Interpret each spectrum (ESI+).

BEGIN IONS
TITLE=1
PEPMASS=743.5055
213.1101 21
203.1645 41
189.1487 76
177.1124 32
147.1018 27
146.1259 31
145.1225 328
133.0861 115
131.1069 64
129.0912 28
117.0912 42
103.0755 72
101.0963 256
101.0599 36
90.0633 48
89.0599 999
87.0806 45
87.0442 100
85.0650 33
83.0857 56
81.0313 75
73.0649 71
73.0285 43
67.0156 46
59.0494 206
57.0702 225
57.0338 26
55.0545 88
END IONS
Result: By mass alone: 145.1225 C8H17O2+, 133.0861 C6H13O3+, 131.1069 C7H15O2+, 103.0755 C5H11O2+, 101.0963 C6H13O+, 89.0599 C4H9O2+, 87.0442 C4H7O2+, 83.0857 C6H11+, 73.0649 C4H9O+, 59.0494 C3H7O+, 57.0702 C4H9+, 55.0545 C4H7+. Formula candidates: C42H72NaO9+, score 0.15. Elutes at 1184 s.

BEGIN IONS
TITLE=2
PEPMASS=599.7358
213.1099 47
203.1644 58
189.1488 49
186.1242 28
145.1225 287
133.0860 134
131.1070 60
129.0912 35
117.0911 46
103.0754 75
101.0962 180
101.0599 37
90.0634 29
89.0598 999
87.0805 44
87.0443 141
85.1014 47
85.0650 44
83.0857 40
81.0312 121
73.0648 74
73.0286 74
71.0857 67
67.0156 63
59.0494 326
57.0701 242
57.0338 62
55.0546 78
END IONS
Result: By mass alone: 145.1225 C8H17O2+, 133.0860 C6H13O3+, 131.1070 C7H15O2+, 103.0754 C5H11O2+, 101.0962 C6H13O+, 89.0598 C4H9O2+, 87.0443 C4H7O2+, 73.0648 C4H9O+, 73.0286 C3H5O2+, 71.0857 C5H11+, 59.0494 C3H7O+, 57.0701 C4H9+, 57.0338 C3H5O+, 55.0546 C4H7+. Elutes at 1226 s.

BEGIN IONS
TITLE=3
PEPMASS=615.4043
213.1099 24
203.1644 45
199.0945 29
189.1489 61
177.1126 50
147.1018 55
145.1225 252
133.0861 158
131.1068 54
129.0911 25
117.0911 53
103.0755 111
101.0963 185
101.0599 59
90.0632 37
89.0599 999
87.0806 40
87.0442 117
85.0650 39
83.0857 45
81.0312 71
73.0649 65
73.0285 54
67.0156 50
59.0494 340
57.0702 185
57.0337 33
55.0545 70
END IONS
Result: By mass alone: 147.1018 C7H15O3+, 145.1225 C8H17O2+, 133.0861 C6H13O3+, 131.1068 C7H15O2+, 117.0911 C6H13O2+, 103.0755 C5H11O2+, 101.0963 C6H13O+, 101.0599 C5H9O2+, 89.0599 C4H9O2+, 87.0442 C4H7O2+, 73.0649 C4H9O+, 73.0285 C3H5O2+, 59.0494 C3H7O+, 57.0702 C4H9+, 55.0545 C4H7+. Elutes at 1192 s.

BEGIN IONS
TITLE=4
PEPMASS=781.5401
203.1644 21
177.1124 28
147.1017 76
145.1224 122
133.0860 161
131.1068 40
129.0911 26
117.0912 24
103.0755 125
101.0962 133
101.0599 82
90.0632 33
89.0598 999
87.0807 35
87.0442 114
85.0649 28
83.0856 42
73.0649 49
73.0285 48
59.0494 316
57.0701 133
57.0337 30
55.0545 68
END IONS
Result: By mass alone: 147.1017 C7H15O3+, 145.1224 C8H17O2+, 133.0860 C6H13O3+, 103.0755 C5H11O2+, 101.0962 C6H13O+, 101.0599 C5H9O2+, 89.0598 C4H9O2+, 87.0442 C4H7O2+, 59.0494 C3H7O+, 57.0701 C4H9+, 55.0545 C4H7+. Elutes at 1204 s.

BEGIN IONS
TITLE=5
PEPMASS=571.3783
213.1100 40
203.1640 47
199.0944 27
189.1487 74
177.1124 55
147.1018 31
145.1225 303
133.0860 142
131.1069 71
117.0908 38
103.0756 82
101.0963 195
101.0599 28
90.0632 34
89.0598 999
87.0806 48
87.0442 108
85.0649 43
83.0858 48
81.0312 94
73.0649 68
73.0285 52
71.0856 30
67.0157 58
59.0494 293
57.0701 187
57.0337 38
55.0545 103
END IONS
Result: By mass alone: 145.1225 C8H17O2+, 133.0860 C6H13O3+, 131.1069 C7H15O2+, 103.0756 C5H11O2+, 101.0963 C6H13O+, 89.0598 C4H9O2+, 87.0442 C4H7O2+, 73.0649 C4H9O+, 73.0285 C3H5O2+, 59.0494 C3H7O+, 57.0701 C4H9+, 55.0545 C4H7+. Elutes at 1198 s.

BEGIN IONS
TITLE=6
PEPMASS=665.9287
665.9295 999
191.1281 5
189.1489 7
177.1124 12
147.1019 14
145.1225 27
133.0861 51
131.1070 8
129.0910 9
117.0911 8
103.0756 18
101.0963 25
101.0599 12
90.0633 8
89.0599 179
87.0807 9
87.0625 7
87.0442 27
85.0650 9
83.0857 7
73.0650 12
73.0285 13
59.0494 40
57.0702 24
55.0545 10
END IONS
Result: By mass alone: 147.1019 C7H15O3+, 145.1225 C8H17O2+, 133.0861 C6H13O3+, 103.0756 C5H11O2+, 101.0963 C6H13O+, 101.0599 C5H9O2+, 89.0599 C4H9O2+, 87.0442 C4H7O2+, 73.0650 C4H9O+, 73.0285 C3H5O2+, 59.0494 C3H7O+, 57.0702 C4H9+, 55.0545 C4H7+. Elutes at 1169 s.

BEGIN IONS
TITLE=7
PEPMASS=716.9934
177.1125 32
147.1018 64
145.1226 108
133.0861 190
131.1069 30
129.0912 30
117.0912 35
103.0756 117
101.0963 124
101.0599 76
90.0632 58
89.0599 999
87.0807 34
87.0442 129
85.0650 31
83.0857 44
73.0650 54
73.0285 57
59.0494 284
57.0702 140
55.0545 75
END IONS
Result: By mass alone: 147.1018 C7H15O3+, 145.1226 C8H17O2+, 133.0861 C6H13O3+, 103.0756 C5H11O2+, 101.0963 C6H13O+, 101.0599 C5H9O2+, 89.0599 C4H9O2+, 87.0442 C4H7O2+, 73.0650 C4H9O+, 73.0285 C3H5O2+, 59.0494 C3H7O+, 57.0702 C4H9+, 55.0545 C4H7+. Elutes at 1173 s.

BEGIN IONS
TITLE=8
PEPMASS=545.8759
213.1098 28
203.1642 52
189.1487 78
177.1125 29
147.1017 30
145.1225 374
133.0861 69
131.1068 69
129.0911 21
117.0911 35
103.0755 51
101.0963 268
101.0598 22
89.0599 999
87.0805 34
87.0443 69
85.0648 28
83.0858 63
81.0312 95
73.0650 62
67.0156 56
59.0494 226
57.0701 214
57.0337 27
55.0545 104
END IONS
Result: By mass alone: 145.1225 C8H17O2+, 133.0861 C6H13O3+, 131.1068 C7H15O2+, 103.0755 C5H11O2+, 101.0963 C6H13O+, 89.0599 C4H9O2+, 87.0443 C4H7O2+, 83.0858 C6H11+, 73.0650 C4H9O+, 59.0494 C3H7O+, 57.0701 C4H9+, 55.0545 C4H7+. Elutes at 1166 s.

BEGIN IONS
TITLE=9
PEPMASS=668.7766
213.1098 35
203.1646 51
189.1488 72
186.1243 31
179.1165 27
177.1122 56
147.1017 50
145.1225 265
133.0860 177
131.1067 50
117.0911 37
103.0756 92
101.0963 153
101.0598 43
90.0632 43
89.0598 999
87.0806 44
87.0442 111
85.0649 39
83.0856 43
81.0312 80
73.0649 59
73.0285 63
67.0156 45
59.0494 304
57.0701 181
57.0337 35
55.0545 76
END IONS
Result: By mass alone: 147.1017 C7H15O3+, 145.1225 C8H17O2+, 133.0860 C6H13O3+, 103.0756 C5H11O2+, 101.0963 C6H13O+, 89.0598 C4H9O2+, 87.0442 C4H7O2+, 73.0649 C4H9O+, 73.0285 C3H5O2+, 59.0494 C3H7O+, 57.0701 C4H9+, 55.0545 C4H7+. Elutes at 1206 s.

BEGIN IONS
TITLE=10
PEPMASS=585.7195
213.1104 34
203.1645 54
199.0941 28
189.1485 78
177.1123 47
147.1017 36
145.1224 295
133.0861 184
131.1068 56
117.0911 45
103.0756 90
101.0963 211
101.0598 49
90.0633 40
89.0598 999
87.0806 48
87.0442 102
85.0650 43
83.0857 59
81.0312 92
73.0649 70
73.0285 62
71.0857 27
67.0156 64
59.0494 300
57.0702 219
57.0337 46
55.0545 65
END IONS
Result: By mass alone: 145.1224 C8H17O2+, 133.0861 C6H13O3+, 131.1068 C7H15O2+, 103.0756 C5H11O2+, 101.0963 C6H13O+, 89.0598 C4H9O2+, 87.0442 C4H7O2+, 83.0857 C6H11+, 73.0649 C4H9O+, 73.0285 C3H5O2+, 59.0494 C3H7O+, 57.0702 C4H9+, 55.0545 C4H7+. Elutes at 1196 s.

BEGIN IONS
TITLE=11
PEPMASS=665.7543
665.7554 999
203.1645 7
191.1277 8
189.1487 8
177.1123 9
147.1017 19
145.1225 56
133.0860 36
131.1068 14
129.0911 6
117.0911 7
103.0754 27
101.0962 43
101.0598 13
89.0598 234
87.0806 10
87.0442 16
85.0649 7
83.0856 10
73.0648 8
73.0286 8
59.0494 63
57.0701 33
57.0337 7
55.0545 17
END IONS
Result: By mass alone: 147.1017 C7H15O3+, 145.1225 C8H17O2+, 133.0860 C6H13O3+, 131.1068 C7H15O2+, 103.0754 C5H11O2+, 101.0962 C6H13O+, 101.0598 C5H9O2+, 89.0598 C4H9O2+, 87.0442 C4H7O2+, 59.0494 C3H7O+, 57.0701 C4H9+, 55.0545 C4H7+. Elutes at 1194 s.

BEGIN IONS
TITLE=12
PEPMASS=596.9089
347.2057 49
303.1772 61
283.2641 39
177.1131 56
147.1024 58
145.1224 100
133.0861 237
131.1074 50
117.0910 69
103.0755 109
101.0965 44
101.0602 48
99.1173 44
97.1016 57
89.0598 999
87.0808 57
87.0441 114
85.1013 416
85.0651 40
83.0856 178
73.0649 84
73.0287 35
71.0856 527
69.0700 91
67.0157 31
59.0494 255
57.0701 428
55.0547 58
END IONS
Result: By mass alone: 147.1024 C7H15O3+, 145.1224 C8H17O2+, 133.0861 C6H13O3+, 117.0910 C6H13O2+, 103.0755 C5H11O2+, 97.1016 C7H13+, 89.0598 C4H9O2+, 87.0808 C5H11O+, 87.0441 C4H7O2+, 85.1013 C6H13+, 83.0856 C6H11+, 73.0649 C4H9O+, 71.0856 C5H11+, 69.0700 C5H9+, 59.0494 C3H7O+, 57.0701 C4H9+, 55.0547 C4H7+. Elutes at 1230 s.

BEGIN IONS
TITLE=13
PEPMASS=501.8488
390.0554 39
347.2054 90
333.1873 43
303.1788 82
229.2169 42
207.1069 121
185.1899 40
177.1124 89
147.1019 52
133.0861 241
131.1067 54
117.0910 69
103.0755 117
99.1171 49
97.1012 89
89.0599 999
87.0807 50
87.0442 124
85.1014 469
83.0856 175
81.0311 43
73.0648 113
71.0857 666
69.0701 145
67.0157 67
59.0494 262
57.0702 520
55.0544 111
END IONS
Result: By mass alone: 147.1019 C7H15O3+, 133.0861 C6H13O3+, 131.1067 C7H15O2+, 103.0755 C5H11O2+, 97.1012 C7H13+, 89.0599 C4H9O2+, 87.0442 C4H7O2+, 85.1014 C6H13+, 83.0856 C6H11+, 73.0648 C4H9O+, 71.0857 C5H11+, 69.0701 C5H9+, 59.0494 C3H7O+, 57.0702 C4H9+, 55.0544 C4H7+. Elutes at 1225 s.

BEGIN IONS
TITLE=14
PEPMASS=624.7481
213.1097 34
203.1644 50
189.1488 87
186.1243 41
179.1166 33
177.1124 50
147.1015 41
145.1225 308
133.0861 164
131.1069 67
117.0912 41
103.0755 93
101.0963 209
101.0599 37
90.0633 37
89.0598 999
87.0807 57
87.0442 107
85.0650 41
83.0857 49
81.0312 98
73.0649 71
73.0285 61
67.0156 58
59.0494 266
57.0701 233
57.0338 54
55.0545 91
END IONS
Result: By mass alone: 145.1225 C8H17O2+, 133.0861 C6H13O3+, 131.1069 C7H15O2+, 103.0755 C5H11O2+, 101.0963 C6H13O+, 89.0598 C4H9O2+, 87.0807 C5H11O+, 87.0442 C4H7O2+, 73.0649 C4H9O+, 73.0285 C3H5O2+, 59.0494 C3H7O+, 57.0701 C4H9+, 57.0338 C3H5O+, 55.0545 C4H7+. Elutes at 1210 s.

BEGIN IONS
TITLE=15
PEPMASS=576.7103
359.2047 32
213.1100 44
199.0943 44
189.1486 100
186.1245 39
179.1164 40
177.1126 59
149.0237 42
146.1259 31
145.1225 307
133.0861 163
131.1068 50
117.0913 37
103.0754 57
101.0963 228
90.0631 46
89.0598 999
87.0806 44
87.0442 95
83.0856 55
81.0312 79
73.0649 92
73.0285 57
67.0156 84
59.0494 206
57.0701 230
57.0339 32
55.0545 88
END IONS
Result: By mass alone: 145.1225 C8H17O2+, 133.0861 C6H13O3+, 131.1068 C7H15O2+, 103.0754 C5H11O2+, 101.0963 C6H13O+, 89.0598 C4H9O2+, 87.0442 C4H7O2+, 83.0856 C6H11+, 73.0649 C4H9O+, 73.0285 C3H5O2+, 59.0494 C3H7O+, 57.0701 C4H9+, 55.0545 C4H7+. Elutes at 1174 s.

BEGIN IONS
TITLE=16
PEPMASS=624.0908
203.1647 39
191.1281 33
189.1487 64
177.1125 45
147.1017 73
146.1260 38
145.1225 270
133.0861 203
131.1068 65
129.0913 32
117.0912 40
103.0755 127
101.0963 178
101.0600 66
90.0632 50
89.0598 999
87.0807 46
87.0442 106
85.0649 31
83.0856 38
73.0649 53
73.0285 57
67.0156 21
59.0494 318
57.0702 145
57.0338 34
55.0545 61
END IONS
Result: By mass alone: 147.1017 C7H15O3+, 145.1225 C8H17O2+, 133.0861 C6H13O3+, 131.1068 C7H15O2+, 103.0755 C5H11O2+, 101.0963 C6H13O+, 101.0600 C5H9O2+, 89.0598 C4H9O2+, 87.0442 C4H7O2+, 73.0649 C4H9O+, 73.0285 C3H5O2+, 59.0494 C3H7O+, 57.0702 C4H9+, 55.0545 C4H7+. Formula candidates: C18H26NO23+, score 0.34. Elutes at 1185 s.

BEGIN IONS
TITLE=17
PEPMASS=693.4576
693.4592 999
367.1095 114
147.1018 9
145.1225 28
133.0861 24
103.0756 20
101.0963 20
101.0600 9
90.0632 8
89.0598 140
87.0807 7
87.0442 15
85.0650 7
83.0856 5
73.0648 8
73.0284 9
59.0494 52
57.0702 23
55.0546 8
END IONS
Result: By mass alone: 147.1018 C7H15O3+, 145.1225 C8H17O2+, 133.0861 C6H13O3+, 103.0756 C5H11O2+, 101.0963 C6H13O+, 101.0600 C5H9O2+, 89.0598 C4H9O2+, 87.0442 C4H7O2+, 73.0648 C4H9O+, 73.0284 C3H5O2+, 59.0494 C3H7O+, 57.0702 C4H9+, 55.0546 C4H7+. Elutes at 1217 s.

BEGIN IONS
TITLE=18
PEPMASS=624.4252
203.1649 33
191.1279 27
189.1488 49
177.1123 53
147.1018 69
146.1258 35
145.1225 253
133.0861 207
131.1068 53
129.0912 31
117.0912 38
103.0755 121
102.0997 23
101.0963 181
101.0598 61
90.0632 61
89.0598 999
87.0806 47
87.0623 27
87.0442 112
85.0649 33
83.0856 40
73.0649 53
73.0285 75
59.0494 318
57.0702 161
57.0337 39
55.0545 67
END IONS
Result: By mass alone: 147.1018 C7H15O3+, 145.1225 C8H17O2+, 133.0861 C6H13O3+, 131.1068 C7H15O2+, 103.0755 C5H11O2+, 101.0963 C6H13O+, 101.0598 C5H9O2+, 89.0598 C4H9O2+, 87.0442 C4H7O2+, 73.0649 C4H9O+, 73.0285 C3H5O2+, 59.0494 C3H7O+, 57.0702 C4H9+, 55.0545 C4H7+. Formula candidates: C31H63NO9P+, score 0.16. Elutes at 1186 s.

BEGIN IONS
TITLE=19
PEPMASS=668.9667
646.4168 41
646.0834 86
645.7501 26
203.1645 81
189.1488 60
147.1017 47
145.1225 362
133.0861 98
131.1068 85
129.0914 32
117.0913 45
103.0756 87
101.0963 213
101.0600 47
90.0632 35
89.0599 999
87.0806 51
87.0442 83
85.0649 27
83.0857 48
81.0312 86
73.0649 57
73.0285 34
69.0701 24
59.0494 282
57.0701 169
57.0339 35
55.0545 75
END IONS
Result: By mass alone: 145.1225 C8H17O2+, 133.0861 C6H13O3+, 131.1068 C7H15O2+, 103.0756 C5H11O2+, 101.0963 C6H13O+, 89.0599 C4H9O2+, 87.0806 C5H11O+, 87.0442 C4H7O2+, 73.0649 C4H9O+, 59.0494 C3H7O+, 57.0701 C4H9+, 55.0545 C4H7+. Elutes at 1220 s.

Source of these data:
MS platform: Q Exactive HF
Setting: river, Luxembourg monitoring
Extract: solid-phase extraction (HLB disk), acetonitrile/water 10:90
Material: river surface water
Method: LC-HRMS Q Exactive HF, positive mode
Data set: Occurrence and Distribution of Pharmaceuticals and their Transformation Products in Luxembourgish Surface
